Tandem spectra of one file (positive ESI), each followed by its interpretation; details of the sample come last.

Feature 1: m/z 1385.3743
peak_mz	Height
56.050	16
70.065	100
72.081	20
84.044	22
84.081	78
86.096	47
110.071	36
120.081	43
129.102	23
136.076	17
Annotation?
By mass alone: 136.076 C8H10NO+, 129.102 C6H13N2O+, 120.081 C8H10N+, 110.071 C5H8N3+, 86.096 C5H12N+, 84.081 C5H10N+, 84.044 C4H6NO+, 72.081 C4H10N+, 70.065 C4H8N+, 56.050 C3H6N+. Often a marker: 136.076 (tyrosine immonium), 120.081 (phenylalanine immonium), 110.071 (histidine immonium); isomers are possible. Observed at 4.9 min.

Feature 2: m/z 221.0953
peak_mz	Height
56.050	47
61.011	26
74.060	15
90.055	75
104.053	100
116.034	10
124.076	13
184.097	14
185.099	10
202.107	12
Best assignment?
Ion C8H17N2O3S+, likely [M+H]+ of C8H16N2O3S; structure open. Class: Carboxylic acids and derivatives. Estimated probability 0.76. Observed at 1.8 min.
Assigned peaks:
  56.050 C3H6N+
  61.011 C2H5S+
  74.060 C3H8NO+
  90.055 C3H8NO2+
  104.053 C4H10NS+
  116.034 C4H6NO3+
  124.076 C7H10NO+ loss of CH7NO2S
Structure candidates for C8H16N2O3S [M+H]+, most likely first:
  Alanyl-methionine, CSCCC(NC(=O)C(C)N)C(=O)O (0.13)
  H-Met-Ala-OH, CSCCC(N)C(=O)NC(C)C(=O)O (0.07)
  2-(3-aminopropanoylamino)-4-methylsulfanylbutanoic acid, CSCCC(NC(=O)CCN)C(=O)O (0.04)
  other (0.76)

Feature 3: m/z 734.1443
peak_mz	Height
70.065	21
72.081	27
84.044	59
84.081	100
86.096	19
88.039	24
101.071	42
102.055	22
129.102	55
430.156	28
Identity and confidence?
By mass alone: 129.102 C6H13N2O+, 102.055 C4H8NO2+, 101.071 C4H9N2O+, 88.039 C3H6NO2+, 86.096 C5H12N+, 84.081 C5H10N+, 84.044 C4H6NO+, 72.081 C4H10N+, 70.065 C4H8N+. Often a marker: 86.096 (leucine or isoleucine immonium), 84.081 (lysine or pipecolate immonium), 84.044 (glutamate or glutamine fragment); isomers are possible. Observed at 3.6 min.

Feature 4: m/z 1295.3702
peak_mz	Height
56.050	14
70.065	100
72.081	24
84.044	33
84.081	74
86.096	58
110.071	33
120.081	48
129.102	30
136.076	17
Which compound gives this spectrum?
By mass alone: 136.076 C8H10NO+, 129.102 C6H13N2O+, 120.081 C8H10N+, 110.071 C5H8N3+, 86.096 C5H12N+, 84.081 C5H10N+, 84.044 C4H6NO+, 72.081 C4H10N+, 70.065 C4H8N+, 56.050 C3H6N+. Often a marker: 136.076 (tyrosine immonium), 120.081 (phenylalanine immonium), 110.071 (histidine immonium); isomers are possible. Observed at 5.0 min.

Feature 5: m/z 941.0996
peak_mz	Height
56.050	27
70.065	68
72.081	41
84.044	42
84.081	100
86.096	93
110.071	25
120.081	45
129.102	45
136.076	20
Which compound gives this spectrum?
By mass alone: 136.076 C8H10NO+, 129.102 C6H13N2O+, 120.081 C8H10N+, 110.071 C5H8N3+, 86.096 C5H12N+, 84.081 C5H10N+, 84.044 C4H6NO+, 72.081 C4H10N+, 70.065 C4H8N+, 56.050 C3H6N+. Often a marker: 136.076 (tyrosine immonium), 120.081 (phenylalanine immonium), 110.071 (histidine immonium); isomers are possible. Observed at 5.4 min.

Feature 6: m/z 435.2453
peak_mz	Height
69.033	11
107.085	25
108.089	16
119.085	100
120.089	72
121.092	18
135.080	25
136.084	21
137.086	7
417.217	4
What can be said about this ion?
By mass alone: 135.080 C9H11O+, 119.085 C9H11+, 107.085 C8H11+, 69.033 C4H5O+. Observed at 6.8 min.

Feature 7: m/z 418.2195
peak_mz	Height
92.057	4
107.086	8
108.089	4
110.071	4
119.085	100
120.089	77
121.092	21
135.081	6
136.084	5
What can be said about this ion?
By mass alone: 135.081 C9H11O+, 119.085 C9H11+, 107.086 C8H11+. Observed at 6.8 min.

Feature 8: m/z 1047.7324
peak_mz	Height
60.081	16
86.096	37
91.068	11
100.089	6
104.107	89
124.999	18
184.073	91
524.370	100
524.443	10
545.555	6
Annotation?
The ion is C52H109N2O14P2+. Estimated probability 0.99. Observed at 8.3 min.
Assigned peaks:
  60.081 C3H10N+
  86.096 C5H12N+
  104.107 C5H14NO+
  124.999 C2H6O4P+
  184.073 C5H15NO4P+

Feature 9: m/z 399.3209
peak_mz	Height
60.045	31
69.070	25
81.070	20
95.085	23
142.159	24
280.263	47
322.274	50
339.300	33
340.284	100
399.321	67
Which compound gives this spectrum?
Ion formula probably C22H43N2O4+. Estimated probability 0.54. Observed at 9.1 min.
Assigned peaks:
  60.045 C2H6NO+
  69.070 C5H9+
  81.070 C6H9+
  95.085 C7H11+
  142.159 C9H20N+
  280.263 C18H34NO+
  322.274 C20H36NO2+ loss of C2H7NO2
  339.300 C20H39N2O2+ loss of C2H4O2
  340.284 C20H38NO3+ loss of C2H5NO
  399.321 C22H43N2O4+ (precursor)

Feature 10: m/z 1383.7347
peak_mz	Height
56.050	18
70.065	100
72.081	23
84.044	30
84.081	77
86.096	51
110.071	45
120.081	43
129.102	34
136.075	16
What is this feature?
By mass alone: 136.075 C8H10NO+, 129.102 C6H13N2O+, 120.081 C8H10N+, 110.071 C5H8N3+, 86.096 C5H12N+, 84.081 C5H10N+, 84.044 C4H6NO+, 72.081 C4H10N+, 70.065 C4H8N+, 56.050 C3H6N+. Often a marker: 136.075 (tyrosine immonium), 120.081 (phenylalanine immonium), 110.071 (histidine immonium); isomers are possible. Observed at 5.0 min.

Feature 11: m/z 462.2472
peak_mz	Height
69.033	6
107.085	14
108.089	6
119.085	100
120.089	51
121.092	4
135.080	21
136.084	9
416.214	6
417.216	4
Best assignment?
By mass alone: 135.080 C9H11O+, 119.085 C9H11+, 107.085 C8H11+, 69.033 C4H5O+. Observed at 6.8 min.

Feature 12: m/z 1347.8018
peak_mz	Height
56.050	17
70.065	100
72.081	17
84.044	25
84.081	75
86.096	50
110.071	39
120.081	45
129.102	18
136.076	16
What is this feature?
By mass alone: 136.076 C8H10NO+, 129.102 C6H13N2O+, 120.081 C8H10N+, 110.071 C5H8N3+, 86.096 C5H12N+, 84.081 C5H10N+, 84.044 C4H6NO+, 72.081 C4H10N+, 70.065 C4H8N+, 56.050 C3H6N+. Often a marker: 136.076 (tyrosine immonium), 120.081 (phenylalanine immonium), 110.071 (histidine immonium); isomers are possible. Observed at 4.9 min.

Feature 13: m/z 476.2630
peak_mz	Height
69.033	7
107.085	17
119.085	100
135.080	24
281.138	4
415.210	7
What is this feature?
Ranked ion formulas (unconfirmed): C26H38NO7+ (score 0.75, explains 97%). If C26H38NO7+: fragment formulas: 415.210 C24H31O6+, 281.138 C15H21O5+, 135.080 C9H11O+, 119.085 C9H11+, 107.085 C8H11+, 69.033 C4H5O+. Observed at 6.8 min.

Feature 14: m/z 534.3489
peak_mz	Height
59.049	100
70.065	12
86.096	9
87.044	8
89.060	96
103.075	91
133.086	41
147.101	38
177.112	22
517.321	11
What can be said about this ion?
Likely COCCOCCOCCOCCOCCOCCOCCOCCOCCOCCOCCO (C23H48O12, [M+NH4]+). Estimated probability 0.72. Observed at 4.6 min.
Assigned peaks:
  59.049 C3H7O+
  87.044 C4H7O2+
  89.060 C4H9O2+
  103.075 C5H11O2+ from *CCOCCOC
  133.086 C6H13O3+
  147.101 C7H15O3+ from *CCOCCOCCOC
  177.112 C8H17O4+
  517.321 C23H49O12+ loss of NH3
Structure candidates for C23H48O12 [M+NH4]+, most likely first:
  COCCOCCOCCOCCOCCOCCOCCOCCOCCOCCOCCO (0.72)
  other (0.28)

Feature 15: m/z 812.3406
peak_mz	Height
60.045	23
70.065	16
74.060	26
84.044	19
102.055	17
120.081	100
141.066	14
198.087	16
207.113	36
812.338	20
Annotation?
By mass alone: 141.066 C6H9N2O2+, 120.081 C8H10N+, 102.055 C4H8NO2+, 84.044 C4H6NO+, 74.060 C3H8NO+, 70.065 C4H8N+, 60.045 C2H6NO+. Often a marker: 120.081 (phenylalanine immonium), 84.044 (glutamate or glutamine fragment), 70.065 (proline immonium); isomers are possible. Observed at 3.3 min.

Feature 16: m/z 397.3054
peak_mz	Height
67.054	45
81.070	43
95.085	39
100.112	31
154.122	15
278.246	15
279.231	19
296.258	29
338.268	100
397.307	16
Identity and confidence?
Ion formula probably C22H41N2O4+. Estimated probability 0.80. Observed at 8.7 min.
Assigned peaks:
  67.054 C5H7+
  81.070 C6H9+
  95.085 C7H11+
  100.112 C6H14N+
  154.122 C9H16NO+
  279.231 C18H31O2+
  296.258 C18H34NO2+
  338.268 C20H36NO3+ loss of C2H5NO
  397.307 C22H41N2O4+ (precursor)

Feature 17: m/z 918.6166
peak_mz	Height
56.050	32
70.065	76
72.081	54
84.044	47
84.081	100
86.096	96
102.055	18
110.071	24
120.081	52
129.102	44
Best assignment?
By mass alone: 129.102 C6H13N2O+, 120.081 C8H10N+, 110.071 C5H8N3+, 102.055 C4H8NO2+, 86.096 C5H12N+, 84.081 C5H10N+, 84.044 C4H6NO+, 72.081 C4H10N+, 70.065 C4H8N+, 56.050 C3H6N+. Often a marker: 120.081 (phenylalanine immonium), 110.071 (histidine immonium), 86.096 (leucine or isoleucine immonium); isomers are possible. Observed at 5.4 min.

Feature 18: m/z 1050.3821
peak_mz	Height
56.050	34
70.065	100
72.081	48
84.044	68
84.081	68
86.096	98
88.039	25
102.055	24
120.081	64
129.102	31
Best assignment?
By mass alone: 129.102 C6H13N2O+, 120.081 C8H10N+, 102.055 C4H8NO2+, 88.039 C3H6NO2+, 86.096 C5H12N+, 84.081 C5H10N+, 84.044 C4H6NO+, 72.081 C4H10N+, 70.065 C4H8N+, 56.050 C3H6N+. Often a marker: 120.081 (phenylalanine immonium), 86.096 (leucine or isoleucine immonium), 84.081 (lysine or pipecolate immonium); isomers are possible. Observed at 5.3 min.

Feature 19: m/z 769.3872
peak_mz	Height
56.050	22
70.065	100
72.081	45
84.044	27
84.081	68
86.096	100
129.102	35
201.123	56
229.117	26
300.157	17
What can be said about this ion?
By mass alone: 86.096 C5H12N+, 84.081 C5H10N+, 84.044 C4H6NO+, 72.081 C4H10N+, 70.065 C4H8N+, 56.050 C3H6N+. Often a marker: 86.096 (leucine or isoleucine immonium), 84.081 (lysine or pipecolate immonium), 84.044 (glutamate or glutamine fragment); isomers are possible. Observed at 4.4 min.

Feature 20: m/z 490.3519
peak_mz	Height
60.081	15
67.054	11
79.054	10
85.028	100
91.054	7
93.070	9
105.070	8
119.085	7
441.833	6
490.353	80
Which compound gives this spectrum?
Tentatively the lipid CAR 22:5;O (C29H47NO5, [M+H]+). Estimated probability 0.80. Observed at 6.8 min.
Assigned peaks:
  60.081 C3H10N+
  67.054 C5H7+
  79.054 C6H7+
  85.028 C4H5O2+
  91.054 C7H7+
  93.070 C7H9+
  105.070 C8H9+
  119.085 C9H11+
  490.353 C29H48NO5+ (precursor)

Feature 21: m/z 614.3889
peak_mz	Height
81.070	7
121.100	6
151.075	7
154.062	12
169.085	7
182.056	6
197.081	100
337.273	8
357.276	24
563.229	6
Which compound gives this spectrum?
By mass alone: 151.075 C9H11O2+, 121.100 C9H13+, 81.070 C6H9+. Observed at 6.2 min.

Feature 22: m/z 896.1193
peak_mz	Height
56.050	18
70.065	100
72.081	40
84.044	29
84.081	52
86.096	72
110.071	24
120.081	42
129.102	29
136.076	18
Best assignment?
By mass alone: 136.076 C8H10NO+, 129.102 C6H13N2O+, 120.081 C8H10N+, 110.071 C5H8N3+, 86.096 C5H12N+, 84.081 C5H10N+, 84.044 C4H6NO+, 72.081 C4H10N+, 70.065 C4H8N+, 56.050 C3H6N+. Often a marker: 136.076 (tyrosine immonium), 120.081 (phenylalanine immonium), 110.071 (histidine immonium); isomers are possible. Observed at 5.1 min.

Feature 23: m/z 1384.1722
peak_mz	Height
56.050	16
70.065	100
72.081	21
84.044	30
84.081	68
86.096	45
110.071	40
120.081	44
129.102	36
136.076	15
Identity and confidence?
By mass alone: 136.076 C8H10NO+, 129.102 C6H13N2O+, 120.081 C8H10N+, 110.071 C5H8N3+, 86.096 C5H12N+, 84.081 C5H10N+, 84.044 C4H6NO+, 72.081 C4H10N+, 70.065 C4H8N+, 56.050 C3H6N+. Often a marker: 120.081 (phenylalanine immonium), 110.071 (histidine immonium), 86.096 (leucine or isoleucine immonium); isomers are possible. Observed at 5.0 min.

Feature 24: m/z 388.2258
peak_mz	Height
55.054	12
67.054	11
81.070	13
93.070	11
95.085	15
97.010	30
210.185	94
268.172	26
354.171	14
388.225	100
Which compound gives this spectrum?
By mass alone: 95.085 C7H11+, 93.070 C7H9+, 81.070 C6H9+, 67.054 C5H7+, 55.054 C4H7+. Ranked ion formulas (unconfirmed): C18H34N3O4S+ (score 0.43, explains 91%). Observed at 5.3 min.

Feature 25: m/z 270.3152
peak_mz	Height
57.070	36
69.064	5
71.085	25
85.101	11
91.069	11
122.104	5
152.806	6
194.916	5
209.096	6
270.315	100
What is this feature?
The ion is C18H40N+. This scan alone may not settle the call. Estimated probability 0.98. Observed at 7.5 min.
Assigned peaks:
  57.070 C4H9+
  71.085 C5H11+
  85.101 C6H13+
  270.315 C18H40N+ (precursor)

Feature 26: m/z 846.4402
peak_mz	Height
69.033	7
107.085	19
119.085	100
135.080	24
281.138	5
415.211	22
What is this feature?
Ion formula probably C48H64NO12+. This ion alone may not settle the call. Estimated probability 0.61. Observed at 6.8 min.
Assigned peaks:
  69.033 C4H5O+
  107.085 C8H11+
  119.085 C9H11+
  135.080 C9H11O+
  281.138 C15H21O5+
  415.211 C24H31O6+

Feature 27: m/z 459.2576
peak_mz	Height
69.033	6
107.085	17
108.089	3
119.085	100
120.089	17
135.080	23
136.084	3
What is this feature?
By mass alone: 135.080 C9H11O+, 119.085 C9H11+, 107.085 C8H11+, 69.033 C4H5O+. Observed at 6.8 min.

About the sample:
Source: Mus musculus
Instrument: Q Exactive
Genotype: Baat knockout
Material: ileum
Extract: 70% methanol
Dataset: BAAT knockout mouse metabolome
